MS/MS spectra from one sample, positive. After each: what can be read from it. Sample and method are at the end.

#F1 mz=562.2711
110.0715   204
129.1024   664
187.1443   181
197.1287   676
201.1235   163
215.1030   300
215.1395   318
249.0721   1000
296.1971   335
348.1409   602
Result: Fragments with one fitting formula: 110.0715 C5H8N3+. Possible markers: 110.0715 (histidine immonium). It comes off at 1.6 min.

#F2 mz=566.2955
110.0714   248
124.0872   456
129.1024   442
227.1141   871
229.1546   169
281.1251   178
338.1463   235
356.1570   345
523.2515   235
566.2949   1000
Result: Ranked ion formulas (unconfirmed): C28H41N5NaO6+ (100% of fragment height). Fragments with one fitting formula: 124.0872 C6H10N3+, 110.0714 C5H8N3+. Possible markers: 110.0714 (histidine immonium). It comes off at 1.6 min.

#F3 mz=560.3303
129.1024   565
132.1021   636 C6H14NO2+
157.1339   357 C8H17N2O+
185.1651   698 C10H21N2O+
213.1601   539 C11H21N2O2+
214.0824   346 C8H12N3O4+
217.0823   753 C8H13N2O5+
245.0772   1000 C9H13N2O6+
313.1511   792 C13H21N4O5+
331.1615   344 C13H23N4O6+
Result: Best ion formula, uncertain: C25H46N5O9+. The call may need more than this one scan. It comes off at 2.5 min.

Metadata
Organism: Mycobacterium sp. BK086
Acquired on: Q Exactive
Preparation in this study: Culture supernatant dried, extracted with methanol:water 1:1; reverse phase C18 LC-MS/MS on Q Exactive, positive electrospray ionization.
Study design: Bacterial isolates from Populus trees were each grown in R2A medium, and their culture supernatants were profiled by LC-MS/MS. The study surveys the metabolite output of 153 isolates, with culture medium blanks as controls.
Strain: Mycobacterium sp. BK086
Method: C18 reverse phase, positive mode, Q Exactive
Material: culture supernatant
Medium: R2A
Extract: methanol-water (1:1)
Dataset: Populus trees 153 microbial isolates
Tags: Populus tree, Plant-microbiome
MassIVE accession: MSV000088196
